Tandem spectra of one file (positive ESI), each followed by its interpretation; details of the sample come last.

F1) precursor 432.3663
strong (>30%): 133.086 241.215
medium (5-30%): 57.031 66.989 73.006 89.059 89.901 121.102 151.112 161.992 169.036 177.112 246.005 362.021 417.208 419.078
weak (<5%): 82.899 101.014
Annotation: Best ion formula, uncertain: C24H50NO5+. Confidence 0.68. Observed at 1306 s.
Annotated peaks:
- 121.102 = C9H13+
- 151.112 = C10H15O+
- 241.215 = C15H29O2+

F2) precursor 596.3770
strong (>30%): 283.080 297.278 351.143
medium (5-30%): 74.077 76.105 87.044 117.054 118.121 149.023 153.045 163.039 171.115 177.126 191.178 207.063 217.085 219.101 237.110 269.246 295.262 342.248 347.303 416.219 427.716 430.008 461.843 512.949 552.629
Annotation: Small ions: 117.054 C5H9O3+, 87.044 C4H7O2+. Observed at 1312 s.

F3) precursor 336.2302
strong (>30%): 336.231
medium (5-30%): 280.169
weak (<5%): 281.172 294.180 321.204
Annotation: C23H30NO+; most likely C23H29NO as [M+H]+. No structure assigned. Confidence 0.78. Observed at 1287 s.
Annotated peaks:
- 280.169 = C19H22NO+ loss of C4H8
- 336.231 = C23H30NO+ precursor

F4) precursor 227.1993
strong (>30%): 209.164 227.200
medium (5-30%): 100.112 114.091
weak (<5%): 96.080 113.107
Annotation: Not annotated. Observed at 1282 s.

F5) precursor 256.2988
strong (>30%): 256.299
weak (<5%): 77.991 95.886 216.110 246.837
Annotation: Best ion formula, uncertain: C17H38N+. Observed at 1379 s.

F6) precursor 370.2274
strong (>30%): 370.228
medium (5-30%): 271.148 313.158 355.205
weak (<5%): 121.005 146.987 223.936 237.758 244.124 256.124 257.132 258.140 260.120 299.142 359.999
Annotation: Unassigned. Observed at 1349 s.

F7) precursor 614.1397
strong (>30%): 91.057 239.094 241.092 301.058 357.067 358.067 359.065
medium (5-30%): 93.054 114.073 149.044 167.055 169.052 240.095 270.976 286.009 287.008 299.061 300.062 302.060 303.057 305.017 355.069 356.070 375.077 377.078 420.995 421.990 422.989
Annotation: Small ions: 149.044 C5H9O5+, 93.054 C3H9O3+. Observed at 1290 s.

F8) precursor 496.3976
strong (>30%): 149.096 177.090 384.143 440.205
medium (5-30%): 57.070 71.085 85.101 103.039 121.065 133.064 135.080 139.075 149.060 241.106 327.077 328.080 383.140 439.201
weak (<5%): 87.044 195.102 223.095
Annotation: Small ions: 149.096 C10H13O+, 139.075 C8H11O2+, 135.080 C9H11O+, 121.065 C8H9O+, 103.039 C4H7O3+, 85.101 C6H13+, 71.085 C5H11+, 57.070 C4H9+. Observed at 1323 s.

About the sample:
Source given for the study: environmental samples
Instrument: LTQ Orbitrap Elite
Sample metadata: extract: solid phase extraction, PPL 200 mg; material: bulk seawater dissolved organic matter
Data set: IIN - SeaScape2019 Bloom1+2 Bulk Water Community Metabolome (DOM)
